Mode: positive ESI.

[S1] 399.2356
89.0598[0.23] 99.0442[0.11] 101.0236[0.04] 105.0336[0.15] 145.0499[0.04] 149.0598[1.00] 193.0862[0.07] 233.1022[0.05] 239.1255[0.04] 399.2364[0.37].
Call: C19H36NaO7+; most likely C19H36O7 as [M+Na]+. No structure assigned. This scan alone may not settle the call. Confidence 0.82. Elutes at 3.7 min.
Annotated peaks: m/z 399.2364 C19H36NaO7+ (precursor); m/z 239.1255 C11H20NaO4+; m/z 233.1022 C10H17O6+; m/z 193.0862 C11H13O3+; m/z 149.0598 C9H9O2+; m/z 145.0499 C6H9O4+; m/z 105.0336 C7H5O+; m/z 101.0236 C4H5O3+; m/z 99.0442 C5H7O2+; m/z 89.0598 C4H9O2+

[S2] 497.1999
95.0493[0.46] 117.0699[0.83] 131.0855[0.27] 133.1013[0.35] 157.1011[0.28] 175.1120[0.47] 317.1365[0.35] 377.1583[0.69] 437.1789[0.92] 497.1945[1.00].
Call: Precursor loses C2H4O2 to 437.1789, C6H12O6 to 317.1365. Small ions: 157.1011 C12H13+, 133.1013 C10H13+, 131.0855 C10H11+, 117.0699 C9H9+, 95.0493 C6H7O+. Formula candidates: C22H34NaO11+ 0.35. Elutes at 3.9 min.

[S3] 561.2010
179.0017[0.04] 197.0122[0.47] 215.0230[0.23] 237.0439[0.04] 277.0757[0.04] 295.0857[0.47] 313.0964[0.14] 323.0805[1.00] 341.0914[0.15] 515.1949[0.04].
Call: Formula candidates: C25H39O10P2+ 0.32. Elutes at 3.8 min.

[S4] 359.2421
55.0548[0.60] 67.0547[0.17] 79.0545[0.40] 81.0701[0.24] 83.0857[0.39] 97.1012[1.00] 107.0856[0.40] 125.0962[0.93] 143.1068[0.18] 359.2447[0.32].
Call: Formula candidates: C19H35O6+ 0.63. If right, neutral C19H34O6, [M+H]+. Assuming C19H35O6+: fragment formulas: 143.1068 C8H15O2+, 125.0962 C8H13O+, 107.0856 C8H11+, 97.1012 C7H13+, 83.0857 C6H11+, 81.0701 C6H9+, 79.0545 C6H7+, 67.0547 C5H7+, 55.0548 C4H7+. Elutes at 3.7 min.

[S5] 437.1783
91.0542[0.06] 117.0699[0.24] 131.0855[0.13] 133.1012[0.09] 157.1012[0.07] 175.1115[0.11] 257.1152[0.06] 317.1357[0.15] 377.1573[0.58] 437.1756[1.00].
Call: Precursor loses C2H4O2 to 377.1573, C6H12O6 to 257.1152. Small ions: 157.1012 C12H13+, 133.1012 C10H13+, 131.0855 C10H11+, 117.0699 C9H9+, 91.0542 C7H7+. Formula candidates: C20H30NaO9+ 0.37. Elutes at 3.8 min.

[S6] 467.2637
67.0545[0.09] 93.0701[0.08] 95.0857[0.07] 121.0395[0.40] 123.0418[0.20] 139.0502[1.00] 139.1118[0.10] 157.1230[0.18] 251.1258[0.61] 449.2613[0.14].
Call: Small ions: 139.1118 C9H15O+, 139.0502 C6H7N2O2+, 95.0857 C7H11+, 93.0701 C7H9+, 67.0545 C5H7+. Elutes at 3.8 min.

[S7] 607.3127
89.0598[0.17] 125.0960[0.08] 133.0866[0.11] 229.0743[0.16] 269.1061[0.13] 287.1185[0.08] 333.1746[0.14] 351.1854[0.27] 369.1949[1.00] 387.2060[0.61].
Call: C33H43N4O7+; most likely C33H42N4O7 as [M+H]+. No structure assigned. Class: Tetrapyrroles and derivatives. This scan alone may not settle the call. Confidence 0.90. Elutes at 3.8 min.
Annotated peaks: m/z 387.2060 C25H27N2O2+; m/z 369.1949 C22H27NO4+•; m/z 351.1854 C25H23N2+; m/z 287.1185 C19H15N2O+; m/z 229.0743 C13H11NO3+•; m/z 125.0960 C8H13O+

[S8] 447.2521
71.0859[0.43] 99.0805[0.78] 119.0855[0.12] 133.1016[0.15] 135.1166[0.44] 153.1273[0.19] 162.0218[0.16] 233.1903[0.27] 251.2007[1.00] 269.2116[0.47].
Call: Formula candidates: C21H39N2O6S+ 0.59; C29H35O4+ 0.31. If right, neutral C21H38N2O6S, [M+H]+. Assuming C21H39N2O6S+: fragment formulas: 269.2116 C16H29O3+, 251.2007 C16H27O2+, 233.1903 C16H25O+, 162.0218 C5H8NO3S+, 153.1273 C10H17O+, 135.1166 C10H15+, 133.1016 C10H13+, 119.0855 C9H11+, 99.0805 C6H11O+, 71.0859 C5H11+. Elutes at 3.7 min.

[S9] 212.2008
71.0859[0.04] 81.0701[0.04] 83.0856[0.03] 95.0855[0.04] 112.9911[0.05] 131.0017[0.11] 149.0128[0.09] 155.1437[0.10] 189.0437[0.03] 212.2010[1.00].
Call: Tentative composition C13H26NO+. Elutes at 3.8 min.

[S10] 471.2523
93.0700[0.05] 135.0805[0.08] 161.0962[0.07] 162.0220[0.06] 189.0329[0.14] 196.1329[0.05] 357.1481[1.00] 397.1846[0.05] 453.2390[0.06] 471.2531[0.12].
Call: Formula candidates: C23H39N2O6S+ 0.85. Assuming C23H39N2O6S+: peaks explained: 357.1481 C16H25N2O5S+, 196.1329 C11H18NO2+, 162.0220 C5H8NO3S+, 161.0962 C11H13O+, 135.0805 C9H11O+, 93.0700 C7H9+. Elutes at 3.7 min.

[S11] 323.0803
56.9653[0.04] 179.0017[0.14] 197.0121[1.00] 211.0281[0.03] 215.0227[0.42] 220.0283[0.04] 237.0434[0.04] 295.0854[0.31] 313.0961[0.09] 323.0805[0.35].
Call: Likely metal adduct ion. Confidence 0.71. Elutes at 3.7 min.

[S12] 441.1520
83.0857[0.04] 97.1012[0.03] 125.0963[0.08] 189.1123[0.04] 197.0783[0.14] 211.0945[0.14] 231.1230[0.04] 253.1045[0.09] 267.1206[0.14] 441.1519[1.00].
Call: C22H26NaO8+; most likely C22H26O8 as [M+Na]+. No structure assigned. Confidence 0.73. Elutes at 3.7 min.
Annotated peaks: m/z 441.1519 C22H26NaO8+ (precursor); m/z 267.1206 C12H20NaO5+; m/z 253.1045 C11H18NaO5+; m/z 231.1230 C11H19O5+; m/z 211.0945 C9H16NaO4+; m/z 197.0783 C8H14NaO4+; m/z 189.1123 C9H17O4+; m/z 125.0963 C8H13O+; m/z 97.1012 C7H13+; m/z 83.0857 C6H11+

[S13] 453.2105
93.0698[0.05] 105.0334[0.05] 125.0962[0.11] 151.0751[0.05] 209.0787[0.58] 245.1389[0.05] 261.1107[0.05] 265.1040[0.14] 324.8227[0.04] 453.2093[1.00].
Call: C21H34NaO9+; most likely C21H34O9 as [M+Na]+. No structure assigned. Confidence 0.72. Elutes at 3.8 min.
Annotated peaks: m/z 453.2093 C21H34NaO9+ (precursor); m/z 265.1040 C12H18NaO5+; m/z 261.1107 C13H18NaO4+; m/z 245.1389 C12H21O5+; m/z 209.0787 C9H14NaO4+; m/z 151.0751 C9H11O2+; m/z 125.0962 C8H13O+; m/z 105.0334 C7H5O+; m/z 93.0698 C7H9+

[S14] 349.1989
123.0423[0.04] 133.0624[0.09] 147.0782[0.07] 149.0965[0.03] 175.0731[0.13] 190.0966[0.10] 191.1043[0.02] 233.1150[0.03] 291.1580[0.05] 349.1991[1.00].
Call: Tentative composition C18H30NaO5+. Confidence 0.56. Elutes at 3.7 min.
Annotated peaks: m/z 349.1991 C18H30NaO5+ (precursor); m/z 233.1150 C12H18NaO3+; m/z 191.1043 C10H16NaO2+; m/z 175.0731 C9H12NaO2+; m/z 149.0965 C10H13O+; m/z 147.0782 C8H12NaO+; m/z 133.0624 C7H10NaO+; m/z 123.0423 C5H8NaO2+

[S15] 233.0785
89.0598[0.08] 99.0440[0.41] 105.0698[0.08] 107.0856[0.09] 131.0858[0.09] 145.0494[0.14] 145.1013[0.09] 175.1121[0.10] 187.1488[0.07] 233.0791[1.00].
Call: Tentative composition C11H14NaO4+. This spectrum alone may not be enough to confirm it. Confidence 0.82. Elutes at 3.7 min.
Annotated peaks: m/z 233.0791 C11H14NaO4+ (precursor); m/z 145.0494 C6H9O4+; m/z 131.0858 C10H11+; m/z 107.0856 C8H11+; m/z 105.0698 C8H9+; m/z 99.0440 C5H7O2+; m/z 89.0598 C4H9O2+

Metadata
Organism or sample type: Homo sapiens
Mass spectrometer: Q Exactive
Preparation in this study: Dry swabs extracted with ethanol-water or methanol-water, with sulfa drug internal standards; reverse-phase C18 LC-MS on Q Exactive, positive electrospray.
Run details: clinical group: Staphylococcus aureus device infection; material: skin swab; method: C18 reverse phase, positive ESI, Q Exactive; treatment: bacteriophage therapy with antibiotics; extract: ethanol-water (1:1); time: day 25
Data set: Bacteriophage
